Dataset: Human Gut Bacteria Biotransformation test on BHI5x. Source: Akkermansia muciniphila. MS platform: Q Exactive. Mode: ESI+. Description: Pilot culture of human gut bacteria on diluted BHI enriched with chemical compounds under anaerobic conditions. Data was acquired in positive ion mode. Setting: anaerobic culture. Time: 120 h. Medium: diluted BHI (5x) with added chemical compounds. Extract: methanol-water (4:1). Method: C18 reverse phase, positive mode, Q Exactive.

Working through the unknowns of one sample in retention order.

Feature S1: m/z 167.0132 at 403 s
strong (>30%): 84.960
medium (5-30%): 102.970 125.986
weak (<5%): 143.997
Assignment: Reads as inorganic or metal-containing ion.

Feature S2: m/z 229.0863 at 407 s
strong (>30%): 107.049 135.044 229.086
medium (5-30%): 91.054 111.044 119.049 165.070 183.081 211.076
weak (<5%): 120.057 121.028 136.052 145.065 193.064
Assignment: [M+H]+ of C14H12O3, probably O=C1C=C(C=Cc2ccc(O)cc2)C=C(O)C1. Class: Stilbenes.
Ranked candidates for C14H12O3 [M+H]+: O=C1C=C(C=Cc2ccc(O)cc2)C=C(O)C1 0.75; something else 0.25
Peaks: 91.054 = C7H7+ benzyl/tropylium; 107.049 = C7H7O+ loss of C7H6O2; 111.044 = C6H7O2+ loss of C8H6O; 119.049 = C8H7O+ loss of C6H6O2; 135.044 = C8H7O2+ loss of C6H6O; 145.065 = C10H9O+ loss of C4H4O2; 165.070 = C13H9+ loss of CH2O2 + H2O; 183.081 = C13H11O+ loss of CH2O2; 211.076 = C14H11O2+ loss of H2O; 229.086 = precursor

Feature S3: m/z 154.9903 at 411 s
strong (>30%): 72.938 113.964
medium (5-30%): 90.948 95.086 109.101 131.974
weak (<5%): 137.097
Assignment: Reads as inorganic or metal-containing ion.

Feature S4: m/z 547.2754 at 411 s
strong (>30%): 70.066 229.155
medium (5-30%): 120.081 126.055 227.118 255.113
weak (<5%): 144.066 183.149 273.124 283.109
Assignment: By mass alone: 126.055 C6H8NO2+, 120.081 C8H10N+, 70.066 C4H8N+. Often a marker: 70.066 (proline immonium); isomers are possible. Formula candidates: C20H44N4O11P+ 0.11. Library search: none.

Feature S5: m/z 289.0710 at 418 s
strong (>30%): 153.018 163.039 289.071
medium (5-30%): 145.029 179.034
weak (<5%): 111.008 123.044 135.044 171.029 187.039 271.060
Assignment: Likely Eriodictyol, O=C1CC(c2ccc(O)c(O)c2)Oc2cc(O)cc(O)c21 or a close isomer (C15H12O6, [M+H]+). Class: Linear 1,3-diarylpropanoids.
Ranked candidates for C15H12O6 [M+H]+: Eriodictyol, O=C1CC(c2ccc(O)c(O)c2)Oc2cc(O)cc(O)c21 0.47; 2',3,4,4',6'-pentahydroxychalcone, O=C(C=Cc1ccc(O)c(O)c1)c1c(O)cc(O)cc1O 0.22; something else 0.31
Peaks: 135.044 = C8H7O2+ loss of C7H6O4; 145.029 = C9H5O2+ loss of C6H8O4; 153.018 = C7H5O4+ loss of C8H8O2; 163.039 = C9H7O3+ loss of C6H6O3; 171.029 = C7H7O5+ loss of C8H6O; 179.034 = C9H7O4+ loss of C6H6O2; 187.039 = C11H7O3+ loss of C4H6O3; 271.060 = C15H11O5+ loss of H2O; 289.071 = precursor

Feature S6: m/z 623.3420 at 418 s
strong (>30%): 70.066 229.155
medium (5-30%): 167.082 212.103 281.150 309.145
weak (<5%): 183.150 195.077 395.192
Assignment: Ion C29H47N6O9+, likely [M+H]+ of C29H46N6O9; structure open.
Peaks: 70.066 = C4H8N+; 167.082 = C8H11N2O2+; 183.150 = C10H19N2O+; 212.103 = C9H14N3O3+; 229.155 = C11H21N2O3+; 281.150 = C14H21N2O4+; 309.145 = C15H21N2O5+; 395.192 = C18H27N4O6+

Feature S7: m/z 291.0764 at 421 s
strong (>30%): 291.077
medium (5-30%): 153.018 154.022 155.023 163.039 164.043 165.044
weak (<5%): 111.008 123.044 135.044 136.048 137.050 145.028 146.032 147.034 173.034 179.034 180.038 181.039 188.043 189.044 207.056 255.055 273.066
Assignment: Ion formula probably C17H11N2O3+. This ion alone may not settle the call.

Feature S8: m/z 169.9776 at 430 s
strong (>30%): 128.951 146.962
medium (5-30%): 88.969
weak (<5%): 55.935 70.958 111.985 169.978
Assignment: Reads as inorganic or metal-containing ion.

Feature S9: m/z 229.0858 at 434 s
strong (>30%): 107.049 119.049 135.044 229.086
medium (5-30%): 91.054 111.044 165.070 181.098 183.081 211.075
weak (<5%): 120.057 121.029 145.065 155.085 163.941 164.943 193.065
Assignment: [M+H]+ of C14H12O3, probably O=C1C=C(C=Cc2ccc(O)cc2)C=C(O)C1.
Ranked candidates for C14H12O3 [M+H]+: O=C1C=C(C=Cc2ccc(O)cc2)C=C(O)C1 0.75; something else 0.25
Peaks: 91.054 = C7H7+ benzyl/tropylium; 107.049 = C7H7O+ loss of C7H6O2; 111.044 = C6H7O2+ loss of C8H6O; 119.049 = C8H7O+ loss of C6H6O2; 121.029 = C7H5O2+ loss of C7H8O; 135.044 = C8H7O2+ loss of C6H6O; 145.065 = C10H9O+ loss of C4H4O2; 165.070 = C13H9+ loss of CH2O2 + H2O; 183.081 = C13H11O+ loss of CH2O2; 211.075 = C14H11O2+ loss of H2O; 229.086 = precursor

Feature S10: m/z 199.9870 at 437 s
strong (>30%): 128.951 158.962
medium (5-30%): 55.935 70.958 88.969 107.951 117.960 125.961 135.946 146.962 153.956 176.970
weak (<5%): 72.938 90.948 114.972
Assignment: Reads as inorganic or metal-containing ion.

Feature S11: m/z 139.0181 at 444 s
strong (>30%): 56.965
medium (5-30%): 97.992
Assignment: Likely calcium adduct ion: CaC4H7N2O+. A better scan would help confirm this.

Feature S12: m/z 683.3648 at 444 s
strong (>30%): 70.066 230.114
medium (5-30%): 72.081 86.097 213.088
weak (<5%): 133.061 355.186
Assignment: Ion formula probably C31H51N6O11+.
Peaks: 70.066 = C4H8N+; 72.081 = C4H10N+; 86.097 = C5H12N+; 133.061 = C4H9N2O3+; 230.114 = C9H16N3O4+; 355.186 = C17H27N2O6+

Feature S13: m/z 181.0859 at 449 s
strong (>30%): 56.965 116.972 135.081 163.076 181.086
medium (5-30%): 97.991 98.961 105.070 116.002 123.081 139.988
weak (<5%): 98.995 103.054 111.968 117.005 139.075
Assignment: Tentatively 1-acetyl-2,4-dimethoxybenzene, COc1ccc(C(C)=O)c(OC)c1 (C10H12O3, [M+H]+). Class: Organooxygen compounds.
Ranked candidates for C10H12O3 [M+H]+: 1-acetyl-2,4-dimethoxybenzene, COc1ccc(C(C)=O)c(OC)c1 0.63; 2',6'-Dimethoxyacetophenone, COc1cccc(OC)c1C(C)=O 0.09; COc1cc(C)c(C(C)=O)c(O)c1 0.07; 1-(2-hydroxy-6-methoxy-4-methylphenyl)ethan-1-one, COc1cc(C)cc(O)c1C(C)=O 0.03; something else 0.18
Peaks: 103.054 = C8H7+ loss of C2H6O3; 105.070 = C8H9+ loss of C2H4O3; 123.081 = C8H11O+ loss of C2H2O2; 135.081 = C9H11O+ loss of CH2O2; 139.075 = C8H11O2+ loss of C2H2O; 163.076 = C10H11O2+ loss of H2O; 181.086 = precursor

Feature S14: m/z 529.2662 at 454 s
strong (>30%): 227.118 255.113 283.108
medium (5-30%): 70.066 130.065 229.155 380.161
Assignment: Ion C27H37N4O7+, likely [M+H]+ of C27H36N4O7; structure open. This ion alone may not settle the call.
Peaks: 70.066 = C4H8N+; 130.065 = C9H8N+; 227.118 = C14H15N2O+; 229.155 = C11H21N2O3+; 255.113 = C15H15N2O2+; 283.108 = C16H15N2O3+; 380.161 = C21H22N3O4+ loss of C6H15NO3

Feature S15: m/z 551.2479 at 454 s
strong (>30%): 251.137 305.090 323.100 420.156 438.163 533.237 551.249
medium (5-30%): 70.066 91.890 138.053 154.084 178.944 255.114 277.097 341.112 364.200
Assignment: Ion C27H36N4NaO7+, likely [M+Na]+ of C27H36N4O7; structure open.
Peaks: 70.066 = C4H8N+; 138.053 = C5H9NNaO2+; 154.084 = C6H13NNaO2+; 251.137 = C11H20N2NaO3+; 255.114 = C15H15N2O2+; 305.090 = C16H14N2NaO3+; 341.112 = C16H18N2NaO5+; 364.200 = C20H27N3NaO2+ loss of C7H9NO5; 438.163 = C21H25N3NaO6+ loss of C6H11NO; 533.237 = C27H34N4NaO6+ loss of H2O; 551.249 = precursor

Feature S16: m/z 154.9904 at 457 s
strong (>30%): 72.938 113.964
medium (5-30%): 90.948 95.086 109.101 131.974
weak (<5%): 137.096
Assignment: Reads as inorganic or metal-containing ion.
